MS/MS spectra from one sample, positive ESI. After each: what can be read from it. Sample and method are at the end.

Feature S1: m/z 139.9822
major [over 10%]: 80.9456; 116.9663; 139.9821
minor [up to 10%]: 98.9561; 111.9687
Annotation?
Reads as inorganic or metal-containing ion. Estimated probability 0.80. Elutes at 3 s.

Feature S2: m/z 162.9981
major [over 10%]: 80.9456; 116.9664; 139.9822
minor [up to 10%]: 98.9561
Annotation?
Reads as inorganic or metal-containing ion. Estimated probability 0.80. Elutes at 3 s.

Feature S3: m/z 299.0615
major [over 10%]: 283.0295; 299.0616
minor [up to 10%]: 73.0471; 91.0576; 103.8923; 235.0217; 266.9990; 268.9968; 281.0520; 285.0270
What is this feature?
Reads as metal adduct ion. Estimated probability 0.52. Elutes at 13 s.

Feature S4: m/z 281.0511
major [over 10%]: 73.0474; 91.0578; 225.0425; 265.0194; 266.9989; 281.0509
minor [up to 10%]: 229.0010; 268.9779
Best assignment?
Reads as siloxane background ion. Estimated probability 0.95. Elutes at 14 s.

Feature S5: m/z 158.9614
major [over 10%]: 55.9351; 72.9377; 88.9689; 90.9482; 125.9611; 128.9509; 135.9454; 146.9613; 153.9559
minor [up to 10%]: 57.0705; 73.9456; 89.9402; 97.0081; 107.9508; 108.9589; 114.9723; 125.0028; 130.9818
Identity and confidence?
Reads as inorganic or metal-containing ion. Estimated probability 0.80. Elutes at 14 s.

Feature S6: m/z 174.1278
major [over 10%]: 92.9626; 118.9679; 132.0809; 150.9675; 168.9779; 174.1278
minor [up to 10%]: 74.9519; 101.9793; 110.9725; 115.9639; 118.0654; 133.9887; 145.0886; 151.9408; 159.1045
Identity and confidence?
Precursor loses C3H6 to 132.0809, C4H8 to 118.0654. The ion is C12H16N+. Elutes at 16 s.

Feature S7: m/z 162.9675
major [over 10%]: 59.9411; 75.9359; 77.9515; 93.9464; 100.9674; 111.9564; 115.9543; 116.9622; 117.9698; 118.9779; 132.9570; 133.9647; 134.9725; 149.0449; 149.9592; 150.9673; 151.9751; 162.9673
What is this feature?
Reads as inorganic or metal-containing ion. Estimated probability 0.80. Elutes at 16 s.

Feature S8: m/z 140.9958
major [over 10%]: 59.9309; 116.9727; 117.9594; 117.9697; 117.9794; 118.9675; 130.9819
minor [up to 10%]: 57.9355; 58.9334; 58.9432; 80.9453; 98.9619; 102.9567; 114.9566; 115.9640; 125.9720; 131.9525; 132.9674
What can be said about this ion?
Reads as inorganic or metal-containing ion. Estimated probability 0.80. Elutes at 16 s.

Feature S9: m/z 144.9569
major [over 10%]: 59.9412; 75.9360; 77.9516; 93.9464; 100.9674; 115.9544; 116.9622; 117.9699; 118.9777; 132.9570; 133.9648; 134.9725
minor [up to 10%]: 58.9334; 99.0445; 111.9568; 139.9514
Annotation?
Reads as inorganic or metal-containing ion. Estimated probability 0.80. Elutes at 17 s.

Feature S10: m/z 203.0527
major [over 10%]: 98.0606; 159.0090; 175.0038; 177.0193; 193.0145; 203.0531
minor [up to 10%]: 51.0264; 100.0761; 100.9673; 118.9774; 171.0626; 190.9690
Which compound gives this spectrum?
Ion formula probably C6H12NaO6+. A better scan would help confirm this. Some main peaks are unassigned, so the spectrum may be mixed. Elutes at 17 s.

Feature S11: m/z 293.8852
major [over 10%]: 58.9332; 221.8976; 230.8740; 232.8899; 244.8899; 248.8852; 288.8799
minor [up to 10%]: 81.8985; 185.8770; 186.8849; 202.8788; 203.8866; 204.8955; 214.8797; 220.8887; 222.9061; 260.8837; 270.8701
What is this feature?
Reads as inorganic or metal-containing ion. Estimated probability 0.80. Elutes at 18 s.

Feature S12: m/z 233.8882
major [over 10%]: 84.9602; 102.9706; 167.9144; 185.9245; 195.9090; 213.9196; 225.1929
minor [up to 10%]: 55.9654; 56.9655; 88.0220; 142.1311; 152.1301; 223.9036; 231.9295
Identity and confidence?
Reads as inorganic or metal-containing ion. Estimated probability 0.65. Elutes at 18 s.

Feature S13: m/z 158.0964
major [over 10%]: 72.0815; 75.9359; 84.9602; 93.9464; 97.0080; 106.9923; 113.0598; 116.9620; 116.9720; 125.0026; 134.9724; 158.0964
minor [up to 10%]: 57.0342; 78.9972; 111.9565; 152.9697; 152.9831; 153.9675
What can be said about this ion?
Ion formula probably C11H12N+. Possibly formed in the source. Some main peaks are unassigned, so the spectrum may be mixed. Elutes at 18 s.

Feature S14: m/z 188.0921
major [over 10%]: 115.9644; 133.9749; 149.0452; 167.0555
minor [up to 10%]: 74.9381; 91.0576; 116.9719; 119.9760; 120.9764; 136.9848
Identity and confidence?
Reads as siloxane background ion. Estimated probability 0.95. Elutes at 18 s.

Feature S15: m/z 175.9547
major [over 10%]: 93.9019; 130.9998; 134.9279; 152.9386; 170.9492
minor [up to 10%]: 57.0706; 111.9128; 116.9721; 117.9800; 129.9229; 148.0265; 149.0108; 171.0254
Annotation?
Reads as inorganic or metal-containing ion. Estimated probability 0.80. Elutes at 19 s.

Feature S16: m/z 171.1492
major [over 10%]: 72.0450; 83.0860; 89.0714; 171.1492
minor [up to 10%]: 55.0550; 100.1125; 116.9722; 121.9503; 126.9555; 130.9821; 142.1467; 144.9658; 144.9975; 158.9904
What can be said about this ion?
C9H19N2O+; most likely C9H18N2O as [M+H]+. No structure assigned. Estimated probability 0.89. Elutes at 19 s.
Chance of each structure for C9H18N2O [M+H]+: 3-Cyclohexyl-1,1-dimethylurea, CN(C)C(=O)NC1CCCCC1: 28% | other: 72%

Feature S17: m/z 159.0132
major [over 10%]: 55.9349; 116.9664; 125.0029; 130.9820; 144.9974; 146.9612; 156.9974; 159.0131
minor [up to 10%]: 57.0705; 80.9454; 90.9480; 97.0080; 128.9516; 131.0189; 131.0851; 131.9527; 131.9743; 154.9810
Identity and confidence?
Reads as inorganic or metal-containing ion. Estimated probability 0.80. Elutes at 20 s.

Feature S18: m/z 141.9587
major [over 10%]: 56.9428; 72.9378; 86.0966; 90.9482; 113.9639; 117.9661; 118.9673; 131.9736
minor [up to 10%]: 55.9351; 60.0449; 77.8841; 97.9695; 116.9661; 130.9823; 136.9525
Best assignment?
Reads as inorganic or metal-containing ion. Estimated probability 0.80. Elutes at 23 s.

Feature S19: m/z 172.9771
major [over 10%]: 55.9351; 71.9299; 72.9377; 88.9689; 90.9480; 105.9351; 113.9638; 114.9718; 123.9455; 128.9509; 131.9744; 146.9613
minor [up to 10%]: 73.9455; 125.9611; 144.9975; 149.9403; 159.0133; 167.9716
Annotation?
Reads as inorganic or metal-containing ion. Estimated probability 0.80. Elutes at 24 s.

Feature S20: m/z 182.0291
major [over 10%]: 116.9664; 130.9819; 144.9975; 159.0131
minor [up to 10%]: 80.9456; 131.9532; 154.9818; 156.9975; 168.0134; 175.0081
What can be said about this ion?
Reads as inorganic or metal-containing ion. A better scan would help confirm this. Estimated probability 0.78. Elutes at 26 s.

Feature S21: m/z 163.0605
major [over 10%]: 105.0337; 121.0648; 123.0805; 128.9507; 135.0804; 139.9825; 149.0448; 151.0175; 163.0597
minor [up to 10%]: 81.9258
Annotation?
Reads as siloxane background ion. Estimated probability 0.95. Elutes at 27 s.

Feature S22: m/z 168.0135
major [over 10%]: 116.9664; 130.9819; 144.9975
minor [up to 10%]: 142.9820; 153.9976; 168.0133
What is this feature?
Reads as inorganic or metal-containing ion. A better scan would help confirm this. Estimated probability 0.78. Elutes at 29 s.

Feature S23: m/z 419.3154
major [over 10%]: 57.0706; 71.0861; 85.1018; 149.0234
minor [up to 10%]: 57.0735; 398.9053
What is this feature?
C26H43O4+; most likely C26H42O4 as [M+H]+. No structure assigned. Likely class: Benzene and substituted derivatives. Estimated probability 0.98. Elutes at 31 s.
Chance of each structure for C26H42O4 [M+H]+: Diisononyl phthalate, CC(C)CCCCCCOC(=O)c1ccccc1C(=O)OCCCCCCC(C)C: 30% | Bis(3,5,5-trimethylhexyl) phthalate, CC(CCOC(=O)c1ccccc1C(=O)OCCC(C)CC(C)(C)C)CC(C)(C)C: 5% | bis(2,4-dimethylheptyl) benzene-1,2-dicarboxylate, CCCC(C)CC(C)COC(=O)c1ccccc1C(=O)OCC(C)CC(C)CCC: 3% | other: 62%

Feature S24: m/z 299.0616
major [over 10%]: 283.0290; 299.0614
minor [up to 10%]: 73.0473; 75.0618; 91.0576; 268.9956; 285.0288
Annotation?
Reads as metal adduct ion. Estimated probability 0.52. Elutes at 34 s.

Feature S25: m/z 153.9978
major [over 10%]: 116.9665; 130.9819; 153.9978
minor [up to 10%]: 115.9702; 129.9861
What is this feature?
Reads as inorganic or metal-containing ion. Estimated probability 0.80. Elutes at 34 s.

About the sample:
Instrument: Q Exactive HF
Study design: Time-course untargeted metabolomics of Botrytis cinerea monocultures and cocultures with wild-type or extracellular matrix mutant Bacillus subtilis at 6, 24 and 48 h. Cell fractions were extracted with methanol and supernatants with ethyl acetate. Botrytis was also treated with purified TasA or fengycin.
Run details: method: C18 LC-MS positive mode, Q Exactive HF, DDA; run type: blank
Study: Botrytis-Bacillus - Interaction
Tags: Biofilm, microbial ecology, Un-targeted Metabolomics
